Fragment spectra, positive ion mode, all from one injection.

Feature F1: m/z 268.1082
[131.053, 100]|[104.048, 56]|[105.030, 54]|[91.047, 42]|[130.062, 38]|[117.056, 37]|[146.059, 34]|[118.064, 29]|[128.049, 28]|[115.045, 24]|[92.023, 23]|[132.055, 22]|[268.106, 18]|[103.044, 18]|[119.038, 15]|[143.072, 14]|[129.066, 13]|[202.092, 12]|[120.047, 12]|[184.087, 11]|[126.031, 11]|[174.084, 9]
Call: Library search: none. No confident formula. By mass alone: 129.066 C5H9N2O2+. Retention time: 16.0 min.

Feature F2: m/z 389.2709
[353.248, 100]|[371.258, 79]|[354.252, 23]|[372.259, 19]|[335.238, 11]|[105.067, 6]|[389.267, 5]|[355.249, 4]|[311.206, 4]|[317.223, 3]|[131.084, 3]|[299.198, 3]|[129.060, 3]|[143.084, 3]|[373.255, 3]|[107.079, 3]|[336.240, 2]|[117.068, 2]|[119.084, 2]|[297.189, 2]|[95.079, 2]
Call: Assigned ions: 371.258 C24H35O3+, 353.248 C24H33O2+, 335.238 C24H31O+. Likely formula C24H36O4 ([M+H]+, ion C24H37O4+). Class: Steroids and steroid derivatives. Retention time: 15.8 min.

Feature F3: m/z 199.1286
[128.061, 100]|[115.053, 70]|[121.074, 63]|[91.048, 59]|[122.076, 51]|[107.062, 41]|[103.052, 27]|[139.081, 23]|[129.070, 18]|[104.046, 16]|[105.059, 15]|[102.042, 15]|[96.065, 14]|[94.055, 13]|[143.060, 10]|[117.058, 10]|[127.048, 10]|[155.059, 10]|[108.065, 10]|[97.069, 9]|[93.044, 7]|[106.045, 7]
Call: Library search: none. No confident formula. Retention time: 15.9 min.

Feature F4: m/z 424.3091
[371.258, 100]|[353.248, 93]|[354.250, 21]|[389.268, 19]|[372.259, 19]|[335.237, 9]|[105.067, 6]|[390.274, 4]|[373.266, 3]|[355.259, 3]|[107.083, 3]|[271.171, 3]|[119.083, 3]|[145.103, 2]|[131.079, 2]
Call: Fragments: 389.268 C24H37O4+, 371.258 C24H35O3+, 353.248 C24H33O2+, 335.237 C24H31O+. Likely formula C24H38O5 ([M+NH4]+, ion C24H42NO5+). Class: Steroids and steroid derivatives. Retention time: 15.8 min.
Possible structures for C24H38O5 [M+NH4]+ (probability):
- 7-Ketodeoxycholic acid, CC(CCC(=O)O)C1CCC2C3C(=O)CC4CC(O)CCC4(C)C3CC(O)C12C (0.30)
- CC(CCC(=O)O)C1CCC2C3C(O)CC4CC(O)CCC4(C)C3C(=O)CC12C (0.04)
- other (0.66)

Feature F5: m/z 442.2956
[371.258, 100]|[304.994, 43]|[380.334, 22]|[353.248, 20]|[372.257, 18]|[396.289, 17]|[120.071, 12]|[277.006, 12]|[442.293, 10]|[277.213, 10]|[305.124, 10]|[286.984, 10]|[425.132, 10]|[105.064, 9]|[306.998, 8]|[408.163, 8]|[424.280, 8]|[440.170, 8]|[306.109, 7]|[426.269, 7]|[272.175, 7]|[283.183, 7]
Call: Fragment formulas: 396.289 C26H38NO2+, 371.258 C24H35O3+, 353.248 C24H33O2+. Best ion formula, uncertain: C27H40NO4+. Retention time: 15.7 min.

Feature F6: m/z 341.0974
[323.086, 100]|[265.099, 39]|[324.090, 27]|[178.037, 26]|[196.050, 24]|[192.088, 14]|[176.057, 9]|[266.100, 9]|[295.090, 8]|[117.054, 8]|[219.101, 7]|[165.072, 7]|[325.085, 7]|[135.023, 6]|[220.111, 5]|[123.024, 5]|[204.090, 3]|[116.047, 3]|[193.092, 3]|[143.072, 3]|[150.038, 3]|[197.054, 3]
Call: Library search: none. Candidate ion formulas, none certain: C15H15F2N2O5+ 0.25. Losses from the precursor: H2O to 323.086. By mass alone: 117.054 C5H9O3+. Retention time: 16.1 min.

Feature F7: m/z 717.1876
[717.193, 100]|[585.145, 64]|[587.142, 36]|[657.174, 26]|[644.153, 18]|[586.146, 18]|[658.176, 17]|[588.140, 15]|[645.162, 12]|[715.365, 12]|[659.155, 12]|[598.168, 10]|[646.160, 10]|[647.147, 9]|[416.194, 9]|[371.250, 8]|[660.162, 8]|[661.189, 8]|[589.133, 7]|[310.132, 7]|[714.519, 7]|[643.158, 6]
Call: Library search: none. No confident formula. Losses from the precursor: C5H7NO3 to 588.140, C5H8O4 to 585.145. Retention time: 15.7 min.

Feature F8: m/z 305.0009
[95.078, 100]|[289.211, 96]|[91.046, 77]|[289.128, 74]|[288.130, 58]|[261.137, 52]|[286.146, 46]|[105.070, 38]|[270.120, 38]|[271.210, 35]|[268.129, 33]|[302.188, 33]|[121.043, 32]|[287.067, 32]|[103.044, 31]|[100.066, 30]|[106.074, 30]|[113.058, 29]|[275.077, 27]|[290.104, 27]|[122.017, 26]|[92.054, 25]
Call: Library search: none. No confident formula. Retention time: 15.8 min.

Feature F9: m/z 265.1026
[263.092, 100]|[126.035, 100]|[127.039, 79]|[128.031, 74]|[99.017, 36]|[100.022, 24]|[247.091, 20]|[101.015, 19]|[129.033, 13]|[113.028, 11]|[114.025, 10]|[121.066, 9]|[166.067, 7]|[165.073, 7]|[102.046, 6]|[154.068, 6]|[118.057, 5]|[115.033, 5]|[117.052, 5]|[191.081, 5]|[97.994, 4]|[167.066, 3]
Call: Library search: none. No confident formula. Losses from the precursor: H2O to 247.091. By mass alone: 121.066 C8H9O+. Retention time: 16.1 min.

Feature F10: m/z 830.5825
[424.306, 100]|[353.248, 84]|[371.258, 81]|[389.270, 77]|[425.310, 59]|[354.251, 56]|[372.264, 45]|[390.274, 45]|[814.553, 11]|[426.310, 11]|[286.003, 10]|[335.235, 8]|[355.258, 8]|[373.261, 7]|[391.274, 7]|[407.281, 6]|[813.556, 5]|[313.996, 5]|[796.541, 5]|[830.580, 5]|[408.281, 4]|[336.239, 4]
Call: Tentatively 7-Ketodeoxycholic acid, CC(CCC(=O)O)C1CCC2C3C(=O)CC4CC(O)CCC4(C)C3CC(O)C12C (C24H38O5, [2M+NH4]+). Class: Steroids and steroid derivatives. This ion alone may not settle the call. Retention time: 15.8 min.

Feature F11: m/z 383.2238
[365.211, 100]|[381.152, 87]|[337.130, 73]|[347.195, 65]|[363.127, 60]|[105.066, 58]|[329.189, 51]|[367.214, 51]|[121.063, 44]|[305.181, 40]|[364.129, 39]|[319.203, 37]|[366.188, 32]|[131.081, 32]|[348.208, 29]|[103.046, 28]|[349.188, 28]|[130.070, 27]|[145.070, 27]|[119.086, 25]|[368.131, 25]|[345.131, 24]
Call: Assigned ions: 365.211 C24H29O3+, 329.189 C24H25O+. Best ion formula, uncertain: C24H31O4+. Some main peaks are unassigned, so the spectrum may be mixed. Retention time: 16.1 min.

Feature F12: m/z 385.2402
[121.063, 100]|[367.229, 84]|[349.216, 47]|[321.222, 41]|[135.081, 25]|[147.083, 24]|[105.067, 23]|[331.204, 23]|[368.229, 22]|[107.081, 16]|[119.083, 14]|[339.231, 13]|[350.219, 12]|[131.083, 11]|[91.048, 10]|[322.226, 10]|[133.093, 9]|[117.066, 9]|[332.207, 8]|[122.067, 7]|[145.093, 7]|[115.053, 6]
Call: Ion formula C24H33O4+; adduct and structure open. A better scan would help confirm this. Retention time: 16.1 min.

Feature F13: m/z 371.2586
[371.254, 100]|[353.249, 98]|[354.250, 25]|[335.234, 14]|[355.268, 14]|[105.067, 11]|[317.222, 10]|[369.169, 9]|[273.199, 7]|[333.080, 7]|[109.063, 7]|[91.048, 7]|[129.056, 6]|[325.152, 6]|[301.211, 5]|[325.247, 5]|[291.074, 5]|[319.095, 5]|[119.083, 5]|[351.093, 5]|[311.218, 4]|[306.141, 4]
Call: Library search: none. No confident formula. Losses from the precursor: H2O to 353.249, 2 H2O to 335.234. Retention time: 15.7 min.

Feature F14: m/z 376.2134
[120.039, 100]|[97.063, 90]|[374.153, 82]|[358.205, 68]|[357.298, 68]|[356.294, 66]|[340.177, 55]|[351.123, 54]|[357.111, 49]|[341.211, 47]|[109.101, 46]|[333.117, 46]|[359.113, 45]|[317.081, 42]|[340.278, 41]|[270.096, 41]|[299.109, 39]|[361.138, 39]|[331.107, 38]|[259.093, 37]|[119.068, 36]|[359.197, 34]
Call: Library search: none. No confident formula. Retention time: 15.7 min.

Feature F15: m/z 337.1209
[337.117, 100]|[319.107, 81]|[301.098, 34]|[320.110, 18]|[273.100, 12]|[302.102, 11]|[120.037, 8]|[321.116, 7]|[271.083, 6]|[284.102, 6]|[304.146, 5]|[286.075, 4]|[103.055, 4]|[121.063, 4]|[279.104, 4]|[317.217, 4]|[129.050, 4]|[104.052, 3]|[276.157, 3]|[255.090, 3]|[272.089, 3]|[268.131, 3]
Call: Best ion formula, uncertain: C19H17N2O4+. Retention time: 16.0 min.

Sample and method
Organism: Bacillus velezensis
Acquired on: micrOTOF-Q II
Study design: Marine bacterial isolates were grown in A1 liquid medium and extracted with ethyl acetate for molecular networking. The runs cover different isolates plus a medium control.
Preparation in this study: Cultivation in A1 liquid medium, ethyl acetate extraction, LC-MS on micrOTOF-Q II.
Extract: ethyl acetate
Material: culture extract
Medium: A1 liquid medium
Project: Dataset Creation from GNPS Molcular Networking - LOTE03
